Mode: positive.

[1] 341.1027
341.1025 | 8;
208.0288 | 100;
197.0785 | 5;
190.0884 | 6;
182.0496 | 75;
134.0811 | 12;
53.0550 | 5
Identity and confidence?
Best ion formula, uncertain: C19H17O6+. This scan alone may not settle the call. RT 2.9 min.

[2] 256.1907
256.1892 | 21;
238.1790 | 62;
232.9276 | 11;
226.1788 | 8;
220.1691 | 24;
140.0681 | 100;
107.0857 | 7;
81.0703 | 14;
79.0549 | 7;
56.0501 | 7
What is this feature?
Best ion formula, uncertain: C14H26NO3+. RT 3.1 min.

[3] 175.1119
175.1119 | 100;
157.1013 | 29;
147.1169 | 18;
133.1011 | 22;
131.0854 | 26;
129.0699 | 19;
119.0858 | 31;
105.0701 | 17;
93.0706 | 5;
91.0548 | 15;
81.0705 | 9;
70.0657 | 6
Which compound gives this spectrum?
Precursor loses H2O to 157.1013, CO to 147.1169, C2H2O to 133.1011, C2H6O to 129.0699. Low-mass fragments fit 157.1013 C12H13+, 147.1169 C11H15+, 133.1011 C10H13+, 131.0854 C10H11+, 129.0699 C10H9+, 119.0858 C9H11+, 105.0701 C8H9+, 93.0706 C7H9+, 91.0548 C7H7+, 81.0705 C6H9+. Often a marker: 91.0548 (benzyl or tropylium); isomers are possible. RT 3.4 min.

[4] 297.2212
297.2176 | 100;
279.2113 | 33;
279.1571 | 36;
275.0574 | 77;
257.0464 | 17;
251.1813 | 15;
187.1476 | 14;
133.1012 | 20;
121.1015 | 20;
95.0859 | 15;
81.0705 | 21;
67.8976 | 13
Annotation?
Best ion formula, uncertain: C21H29O+. RT 3.7 min.

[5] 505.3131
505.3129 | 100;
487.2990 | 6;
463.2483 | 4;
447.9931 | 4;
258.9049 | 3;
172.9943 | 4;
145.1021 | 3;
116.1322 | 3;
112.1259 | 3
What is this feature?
Best ion formula, uncertain: C27H46NaO7+. This scan alone may not settle the call. RT 3.7 min.

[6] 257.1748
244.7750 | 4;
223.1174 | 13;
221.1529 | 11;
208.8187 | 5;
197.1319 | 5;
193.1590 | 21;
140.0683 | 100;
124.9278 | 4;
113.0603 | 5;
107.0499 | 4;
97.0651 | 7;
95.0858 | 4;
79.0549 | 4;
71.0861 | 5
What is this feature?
The ion is C14H25O4+. This scan alone may not settle the call. Much of the strong signal is not assigned to this ion. RT 3.7 min.

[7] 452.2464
452.2478 | 100 C24H38NO5S+ (precursor);
435.2344 | 10;
434.2365 | 54 C24H36NO4S+ (loss of H2O);
416.2235 | 4;
406.2402 | 10 C23H36NO3S+ (loss of CH2O2);
388.2304 | 12 C23H34NO2S+ (loss of CH2O2 + H2O);
362.2149 | 16 C21H32NO2S+ (loss of C3H6O3);
348.2526 | 11 C21H34NO3+;
347.2452 | 19 C21H33NO3+•;
211.1474 | 5;
197.1329 | 6 C15H17+;
171.1162 | 5 C13H15+;
163.1119 | 5 C11H15O+;
159.1170 | 5 C12H15+;
156.0767 | 7;
145.1011 | 6 C11H13+;
133.1014 | 5 C10H13+;
119.0860 | 5 C9H11+;
115.0768 | 5;
112.0220 | 5 C5H6NS+;
110.0719 | 5;
109.1013 | 8 C8H13+;
107.0859 | 5 C8H11+;
97.0652 | 4 C6H9O+;
95.0859 | 8 C7H11+;
85.0650 | 6 C5H9O+;
84.0811 | 5 C5H10N+;
69.0707 | 6 C5H9+
Best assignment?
Best ion formula, uncertain: C24H38NO5S+. Confidence 0.80. RT 3.8 min.

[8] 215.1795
215.1796 | 100 C16H23+ (precursor);
197.1328 | 13;
187.1472 | 10;
176.9391 | 6;
173.1316 | 10;
159.1169 | 21 C12H15+ (loss of C4H8);
157.0261 | 23;
145.1013 | 15 C11H13+ (loss of C5H10);
135.1167 | 6 C10H15+ (loss of C6H8);
133.1016 | 11 C10H13+ (loss of C6H10);
131.0854 | 8 C10H11+ (loss of C6H12);
121.1020 | 6 C9H13+ (loss of C7H10);
119.0857 | 12 C9H11+ (loss of C7H12);
107.0862 | 5 C8H11+;
105.0702 | 5 C8H9+;
93.0699 | 5 C7H9+;
81.0703 | 10 C6H9+;
55.0550 | 5 C4H7+
Identity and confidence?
The ion is C16H23+. Confidence 1.00. RT 3.8 min.

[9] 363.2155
363.2170 | 100 C21H31O5+ (precursor);
345.2077 | 15 C21H29O4+ (loss of H2O);
327.1937 | 9;
299.1232 | 9;
285.1848 | 9 C19H25O2+ (loss of C2H6O3);
267.1738 | 8 C19H23O+ (loss of C2H8O4);
263.1802 | 8 C20H23+;
253.1913 | 7;
223.1491 | 9;
183.1169 | 7 C14H15+;
171.1170 | 8 C13H15+;
157.8540 | 6;
157.1008 | 9 C12H13+;
145.1011 | 10 C11H13+;
121.1016 | 10 C9H13+;
119.0860 | 10 C9H11+;
107.0859 | 15 C8H11+;
101.0600 | 9 C5H9O2+;
95.0862 | 10 C7H11+;
85.0652 | 10 C5H9O+;
81.0704 | 8 C6H9+;
67.0548 | 5 C5H7+
Identity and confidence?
Best ion formula, uncertain: C21H31O5+. Confidence 0.81. RT 3.9 min.

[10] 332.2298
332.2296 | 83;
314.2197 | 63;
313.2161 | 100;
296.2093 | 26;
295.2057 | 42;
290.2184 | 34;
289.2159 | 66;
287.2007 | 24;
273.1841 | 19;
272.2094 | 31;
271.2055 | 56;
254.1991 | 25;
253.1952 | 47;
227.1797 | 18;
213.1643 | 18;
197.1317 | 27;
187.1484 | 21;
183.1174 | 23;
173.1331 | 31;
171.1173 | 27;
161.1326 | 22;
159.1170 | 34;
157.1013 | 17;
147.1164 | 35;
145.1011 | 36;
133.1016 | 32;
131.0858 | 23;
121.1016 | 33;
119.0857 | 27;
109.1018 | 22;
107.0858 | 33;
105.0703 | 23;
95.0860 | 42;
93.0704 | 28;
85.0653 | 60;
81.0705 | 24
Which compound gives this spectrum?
Best ion formula, uncertain: C21H31O3+. The selected precursor is its M+1 isotope peak. Confidence 0.89. RT 4.1 min.

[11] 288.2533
288.2534 | 51 C16H34NO3+ (precursor);
271.2457 | 9;
270.2425 | 100 C16H32NO2+ (loss of H2O);
253.2362 | 8;
252.2322 | 72 C16H30NO+ (loss of 2 H2O);
147.1170 | 6 C11H15+;
135.1171 | 4 C10H15+;
121.1012 | 4 C9H13+;
119.0858 | 5 C9H11+;
111.1173 | 4 C8H15+;
109.1016 | 8 C8H13+;
97.1016 | 11 C7H13+;
95.0861 | 12 C7H11+;
83.0860 | 9 C6H11+;
81.0705 | 8 C6H9+;
69.0705 | 14 C5H9+;
55.0551 | 5 C4H7+
What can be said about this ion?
A weak lead: SPB 16:1;O3, C16H33NO3, [M+H]+. Confidence 0.51. RT 4.2 min.

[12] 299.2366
299.2366 | 5 C21H31O+ (precursor);
281.1169 | 13;
263.1065 | 20;
245.0958 | 7;
235.1116 | 7;
159.0803 | 5 C11H11O+;
149.0596 | 7;
145.0646 | 8 C10H9O+;
134.0680 | 9;
133.0649 | 100 C9H9O+;
121.0650 | 5 C8H9O+;
108.0529 | 5;
107.0495 | 79 C7H7O+
Best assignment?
The ion is C21H31O+. This scan alone may not settle the call. Confidence 0.94. RT 4.2 min.
Possible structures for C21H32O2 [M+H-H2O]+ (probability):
- 5beta-pregnan-3,20-dione, CC(=O)C1CCC2C3CCC4CC(=O)CCC4(C)C3CCC12C: 0.31
- pregn-20-yne-3,17-diol, (3alpha,5beta,17alpha)-, C#CC1(O)CCC2C3CCC4CC(O)CCC4(C)C3CCC21C: 0.03
- none of these: 0.66

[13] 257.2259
257.2261 | 100 C19H29+ (precursor);
239.1793 | 5;
223.1158 | 29;
214.1107 | 6;
213.1135 | 6;
211.1491 | 5;
201.1634 | 5 C15H21+ (loss of C4H8);
197.1333 | 8;
186.2209 | 4;
183.1171 | 5;
175.1482 | 26 C13H19+ (loss of C6H10);
171.1167 | 4 C13H15+ (loss of C6H14);
161.1326 | 31 C12H17+ (loss of C7H12);
157.1000 | 5;
149.1323 | 11 C11H17+;
147.1166 | 36 C11H15+;
145.1009 | 7 C11H13+;
143.0853 | 6 C11H11+;
140.0682 | 71;
135.1169 | 25 C10H15+;
133.1014 | 12 C10H13+;
123.1168 | 4 C9H15+;
121.1015 | 33 C9H13+;
119.0865 | 4 C9H11+;
109.1015 | 10 C8H13+;
107.0859 | 9 C8H11+;
105.0702 | 8 C8H9+;
95.0860 | 15 C7H11+;
93.0706 | 7 C7H9+;
91.0548 | 7 C7H7+;
83.0861 | 5 C6H11+;
81.0705 | 12 C6H9+;
74.0971 | 5;
69.0706 | 4 C5H9+;
67.0549 | 7 C5H7+;
56.9656 | 7
Identity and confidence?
The ion is C19H29+. Confidence 1.00. RT 4.3 min.
Possible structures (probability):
- Androstane-3,17-diol, CC12CCC3C(CCC4CC(O)CCC43C)C1CCC2O as [M+H-2H2O]+: 0.30
- Androstenol, CC12C=CCC1C1CCC3CC(O)CCC3(C)C1CC2 as [M+H-H2O]+: 0.11
- CC12CCCC=C1CCC1C2CCC2(C)C(O)CCC12 as [M+H-H2O]+: 0.09
- CC12CCCCC1=CCC1C2=CCC2(C)CCCC12 as [M+H]+: 0.04
- none of these: 0.46

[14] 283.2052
283.2060 | 100 C20H27O+ (precursor);
275.7535 | 7;
265.1951 | 14 C20H25+ (loss of H2O);
227.1432 | 12 C16H19O+ (loss of C4H8);
209.1336 | 34 C16H17+ (loss of C4H10O);
194.9140 | 7;
189.1289 | 8;
169.1024 | 9 C13H13+;
159.1170 | 15 C12H15+;
145.1016 | 13 C11H13+;
143.0857 | 12 C11H11+;
131.0859 | 10 C10H11+;
119.0867 | 9 C9H11+;
105.0702 | 9 C8H9+;
95.0863 | 10 C7H11+;
85.0654 | 64 C5H9O+;
81.0707 | 10 C6H9+
What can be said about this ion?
Tentatively Etynodiol, C#CC1(O)CCC2C3CCC4=CC(O)CCC4C3CCC21C (C20H28O2, [M+H-H2O]+). Confidence 0.60. RT 4.4 min.
Possible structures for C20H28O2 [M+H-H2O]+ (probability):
- Etynodiol, C#CC1(O)CCC2C3CCC4=CC(O)CCC4C3CCC21C: 0.60
- 19-Norprogesterone, CC(=O)C1CCC2C3CCC4=CC(=O)CCC4C3CCC12C: 0.05
- 11-cis-3-hydroxyretinal, CC(C=CC=C(C)C=CC1=C(C)CC(O)CC1(C)C)=CC=O: 0.04
- none of these: 0.31

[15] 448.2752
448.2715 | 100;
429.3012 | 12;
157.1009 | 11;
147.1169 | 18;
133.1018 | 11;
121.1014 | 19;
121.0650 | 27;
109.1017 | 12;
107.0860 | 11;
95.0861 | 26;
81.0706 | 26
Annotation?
Best ion formula, uncertain: C24H40NaO6+. The selected precursor is its M+1 isotope peak. Confidence 0.60. RT 4.4 min.

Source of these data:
Organism: Rattus norvegicus
MS platform: Q Exactive
Study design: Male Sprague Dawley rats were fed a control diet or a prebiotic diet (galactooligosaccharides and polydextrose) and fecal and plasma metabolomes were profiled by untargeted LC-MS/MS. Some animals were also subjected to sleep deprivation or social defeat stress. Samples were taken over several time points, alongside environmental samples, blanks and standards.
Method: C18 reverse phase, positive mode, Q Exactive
Material: feces
Extract: methanol-water methanol-water (1:1)
Latitude and longitude as deposited: 42.06 N, 87.67 W
Time: time point 4
Treatment: control diet
Strain: Sprague Dawley
Sleep: ad libitum
Project: ONR Primary - Stool and Plasma
Tags: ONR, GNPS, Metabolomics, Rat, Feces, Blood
